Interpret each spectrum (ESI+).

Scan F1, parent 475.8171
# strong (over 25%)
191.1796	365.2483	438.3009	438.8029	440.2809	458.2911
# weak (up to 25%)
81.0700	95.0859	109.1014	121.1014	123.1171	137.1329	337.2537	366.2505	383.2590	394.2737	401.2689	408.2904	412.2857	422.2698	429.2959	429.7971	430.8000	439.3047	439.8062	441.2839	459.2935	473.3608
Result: Small ions: 137.1329 C10H17+, 123.1171 C9H15+, 121.1014 C9H13+, 109.1014 C8H13+, 95.0859 C7H11+, 81.0700 C6H9+. It comes off at 533 s.

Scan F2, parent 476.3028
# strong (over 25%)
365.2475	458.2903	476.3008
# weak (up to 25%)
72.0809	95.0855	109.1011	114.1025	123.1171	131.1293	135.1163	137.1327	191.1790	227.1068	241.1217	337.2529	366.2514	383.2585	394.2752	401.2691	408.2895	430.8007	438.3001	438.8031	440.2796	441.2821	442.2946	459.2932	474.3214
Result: Precursor loses H2O to 458.2903, 2 H2O to 440.2796, C2H5NO2 to 401.2691. Small ions: 137.1327 C10H17+, 135.1163 C10H15+, 131.1293 C5H15N4+, 123.1171 C9H15+, 109.1011 C8H13+, 95.0855 C7H11+, 72.0809 C4H10N+. It comes off at 531 s.

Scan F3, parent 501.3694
# strong (over 25%)
440.3162 [C28H42NO3+ (C2H7NO lost)]	441.3194	470.3266 [C29H44NO4+ (CH5N lost)]	471.3305
# weak (up to 25%)
104.1071 [C5H14NO+]	166.0865 [C9H12NO2+]	178.0868 [C10H12NO2+]	180.1017 [C10H14NO2+]	191.1794	234.1128 [C13H16NO3+]	422.3058 [C28H40NO2+ (C2H9NO2 lost)]	442.3222	469.3431 [C29H45N2O3+ (CH4O lost)]	472.3327	498.3556	499.3576
Result: Best ion formula, uncertain: C30H49N2O4+. It comes off at 531 s.

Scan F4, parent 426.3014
# strong (over 25%)
424.3575	426.3002 [C27H40NO3+ precursor]
# weak (up to 25%)
95.0858 [C7H11+]	109.1015 [C8H13+]	121.1010 [C9H13+]	135.1170 [C10H15+]	136.1123 [C9H14N+]	137.1323 [C10H17+]	138.0550 [C7H8NO2+]	152.0705 [C8H10NO2+]	162.1278 [C11H16N+]	164.0709 [C9H10NO2+]	164.1438 [C11H18N+]	166.0862 [C9H12NO2+]	176.1438 [C12H18N+]	178.0860 [C10H12NO2+]	190.1588 [C13H20N+]	191.1794	192.1025 [C11H14NO2+]	204.1015 [C12H14NO2+]	206.1178 [C12H16NO2+]	218.1543 [C14H20NO+]	220.0972 [C12H14NO3+]	270.1495 [C17H20NO2+]	284.1648 [C18H22NO2+]	396.3271	406.3467	408.2902 [C27H38NO2+ (H2O lost)]
Result: Best ion formula, uncertain: C27H40NO3+. It comes off at 530 s.

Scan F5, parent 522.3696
# strong (over 25%)
504.3590 [C32H46N3O2+ (H2O lost)]	505.3633
# weak (up to 25%)
95.0859 [C7H11+]	109.0762 [C6H9N2+]	109.1017 [C8H13+]	174.1028 [C10H12N3+]	188.1185 [C11H14N3+]	191.1796	200.1187 [C12H14N3+]	202.1340 [C12H16N3+]	214.1348	238.1338 [C15H16N3+]	240.1500	444.3387	445.3417	454.3336	472.2520	474.3128 [C30H40N3O2+ (C2H8O lost)]	475.3162	490.2644	491.2656	506.3646	520.8017
Result: Ion C32H48N3O3+, likely [M+H]+ of C32H47N3O3; structure open. It comes off at 535 s.

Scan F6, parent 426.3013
# strong (over 25%)
424.3582	426.3008 [C27H40NO3+ precursor]
# weak (up to 25%)
95.0860 [C7H11+]	109.1015 [C8H13+]	121.1012 [C9H13+]	135.1169 [C10H15+]	136.1126 [C9H14N+]	137.1326 [C10H17+]	138.0550 [C7H8NO2+]	152.0702 [C8H10NO2+]	162.1280 [C11H16N+]	164.0705 [C9H10NO2+]	164.1434 [C11H18N+]	166.0862 [C9H12NO2+]	178.0864 [C10H12NO2+]	190.0865 [C11H12NO2+]	191.1792	192.1021 [C11H14NO2+]	204.1020 [C12H14NO2+]	206.1173 [C12H16NO2+]	218.1542 [C14H20NO+]	220.0971 [C12H14NO3+]	230.1174 [C14H16NO2+]	270.1493 [C17H20NO2+]	284.1655	396.3265	408.2901 [C27H38NO2+ (H2O lost)]	409.2946
Result: Ion C27H40NO3+, likely [M+H]+ of C27H39NO3; structure open. It comes off at 534 s.

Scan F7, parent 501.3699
# strong (over 25%)
440.3162 [C28H42NO3+ (C2H7NO lost)]	441.3193	470.3268 [C29H44NO4+ (CH5N lost)]	471.3304
# weak (up to 25%)
104.1070 [C5H14NO+]	178.0866 [C10H12NO2+]	180.1019 [C10H14NO2+]	191.1796	234.1127 [C13H16NO3+]	422.3049 [C28H40NO2+ (C2H9NO2 lost)]	442.3225	469.3423 [C29H45N2O3+ (CH4O lost)]	472.3330	498.3246	498.3560	499.3579
Result: Best ion formula, uncertain: C30H49N2O4+. It comes off at 532 s.

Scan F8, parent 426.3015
# strong (over 25%)
220.0970 [C12H14NO3+]	424.3577	426.3005 [C27H40NO3+ precursor]
# weak (up to 25%)
95.0855 [C7H11+]	109.1013 [C8H13+]	121.1011 [C9H13+]	135.1163 [C10H15+]	136.1125 [C9H14N+]	137.1325 [C10H17+]	138.0552 [C7H8NO2+]	152.0709 [C8H10NO2+]	162.1278 [C11H16N+]	164.0706 [C9H10NO2+]	164.1436 [C11H18N+]	166.0861 [C9H12NO2+]	178.0862 [C10H12NO2+]	190.1227 [C12H16NO+]	190.1588 [C13H20N+]	191.1794	192.1020 [C11H14NO2+]	204.1016 [C12H14NO2+]	206.1173 [C12H16NO2+]	218.1539 [C14H20NO+]	270.1492 [C17H20NO2+]	396.3273	406.3470	408.2902 [C27H38NO2+ (H2O lost)]	409.2919
Result: Best ion formula, uncertain: C27H40NO3+. It comes off at 532 s.

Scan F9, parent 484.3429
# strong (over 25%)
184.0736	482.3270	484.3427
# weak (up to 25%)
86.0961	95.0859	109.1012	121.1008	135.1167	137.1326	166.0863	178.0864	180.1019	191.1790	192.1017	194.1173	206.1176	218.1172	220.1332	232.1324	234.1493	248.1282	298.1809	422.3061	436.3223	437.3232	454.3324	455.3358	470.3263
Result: Precursor loses CH2O to 454.3324. Candidate ion formulas, none certain: C30H46NO4+ 0.61; C27H50NO4S+ 0.10. Assuming C30H46NO4+: assigned ions: 470.3263 C29H44NO4+, 454.3324 C29H44NO3+, 436.3223 C29H42NO2+, 422.3061 C28H40NO2+, 298.1809 C19H24NO2+, 248.1282 C14H18NO3+, 234.1493 C14H20NO2+, 232.1324 C14H18NO2+, 220.1332 C13H18NO2+, 218.1172 C13H16NO2+, 206.1176 C12H16NO2+, 194.1173 C11H16NO2+, 192.1017 C11H14NO2+, 180.1019 C10H14NO2+, 178.0864 C10H12NO2+, 166.0863 C9H12NO2+, 137.1326 C10H17+, 135.1167 C10H15+, 121.1008 C9H13+, 109.1012 C8H13+, 95.0859 C7H11+, 86.0961 C5H12N+. It comes off at 530 s.

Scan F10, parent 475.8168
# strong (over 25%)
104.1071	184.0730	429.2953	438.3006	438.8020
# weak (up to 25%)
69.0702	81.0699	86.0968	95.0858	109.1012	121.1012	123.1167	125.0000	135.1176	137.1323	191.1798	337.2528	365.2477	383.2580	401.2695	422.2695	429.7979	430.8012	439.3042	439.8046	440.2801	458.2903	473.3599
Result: Small ions: 137.1323 C10H17+, 123.1167 C9H15+, 121.1012 C9H13+, 109.1012 C8H13+, 104.1071 C5H14NO+, 95.0858 C7H11+, 86.0968 C5H12N+, 81.0699 C6H9+, 69.0702 C5H9+. Commonly read as 104.1071 (choline), though other structures fit. It comes off at 537 s.

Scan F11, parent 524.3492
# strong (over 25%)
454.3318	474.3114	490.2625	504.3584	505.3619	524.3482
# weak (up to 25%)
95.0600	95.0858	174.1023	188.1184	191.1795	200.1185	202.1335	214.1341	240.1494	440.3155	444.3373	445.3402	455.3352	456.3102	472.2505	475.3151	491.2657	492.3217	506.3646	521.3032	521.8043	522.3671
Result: Small ions: 95.0858 C7H11+, 95.0600 C5H7N2+. It comes off at 532 s.

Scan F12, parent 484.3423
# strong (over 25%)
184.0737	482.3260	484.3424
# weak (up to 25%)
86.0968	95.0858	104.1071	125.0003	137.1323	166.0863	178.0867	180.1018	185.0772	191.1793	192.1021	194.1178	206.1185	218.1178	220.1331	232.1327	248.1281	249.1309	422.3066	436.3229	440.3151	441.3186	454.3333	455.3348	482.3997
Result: Small ions: 104.1071 C5H14NO+, 95.0858 C7H11+, 86.0968 C5H12N+. Commonly read as 104.1071 (choline), though other structures fit. It comes off at 534 s.

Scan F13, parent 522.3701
# strong (over 25%)
474.3115 [C30H40N3O2+ (C2H8O lost)]	490.2629	504.3589 [C32H46N3O2+ (H2O lost)]	505.3619
# weak (up to 25%)
95.0859 [C7H11+]	109.0757 [C6H9N2+]	137.1328 [C10H17+]	174.1029 [C10H12N3+]	188.1184 [C11H14N3+]	191.1798	200.1183 [C12H14N3+]	202.1337 [C12H16N3+]	214.1342 [C13H16N3+]	238.1344	240.1482 [C15H18N3+]	252.1504	444.3379	445.3414	454.3325 [C29H44NO3+ (C3H4N2 lost)]	472.2516	475.3161	491.2661	506.3644	520.8005	522.3659 [C32H48N3O3+ precursor]
Result: Ion C32H48N3O3+, likely [M+H]+ of C32H47N3O3; structure open. It comes off at 534 s.

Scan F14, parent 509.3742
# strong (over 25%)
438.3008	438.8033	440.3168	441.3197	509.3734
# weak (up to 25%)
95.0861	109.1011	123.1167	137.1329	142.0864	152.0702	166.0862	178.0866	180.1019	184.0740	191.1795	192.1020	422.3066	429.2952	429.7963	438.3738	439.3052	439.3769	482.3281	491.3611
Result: Small ions: 137.1329 C10H17+, 123.1167 C9H15+, 109.1011 C8H13+, 95.0861 C7H11+. It comes off at 534 s.

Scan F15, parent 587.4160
# strong (over 25%)
112.0871 [C5H10N3+]	440.3165 [C28H42NO3+]	456.3116 [C28H42NO4+]	470.3275	587.4166 [C33H55N4O5+ precursor]
# weak (up to 25%)
70.0654 [C4H8N+]	114.1033	118.0616 [C3H8N3O2+]	191.1795	366.2819	435.3386	441.3202	457.3159	460.3329	463.3809	471.3296	477.3575	523.4030	537.3806 [C32H49N4O3+ (CH6O2 lost)]	538.3846	539.3868	566.3392	569.4073 [C33H53N4O4+ (H2O lost)]	584.3572	585.3555	585.3994
Result: Best ion formula, uncertain: C33H55N4O5+. It comes off at 536 s.

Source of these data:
Source: Hyrtios (sponge)
Preparation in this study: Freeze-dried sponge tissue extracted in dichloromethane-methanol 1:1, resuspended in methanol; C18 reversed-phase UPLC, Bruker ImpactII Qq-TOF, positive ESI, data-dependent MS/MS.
Material: frozen sponge tissue
Setting: Solomon Islands
Method: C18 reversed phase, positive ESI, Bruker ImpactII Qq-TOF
Extract: dichloromethane-methanol (1:1)
Study: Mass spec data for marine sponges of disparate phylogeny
Tags: Marine sponge, Natural products
Repository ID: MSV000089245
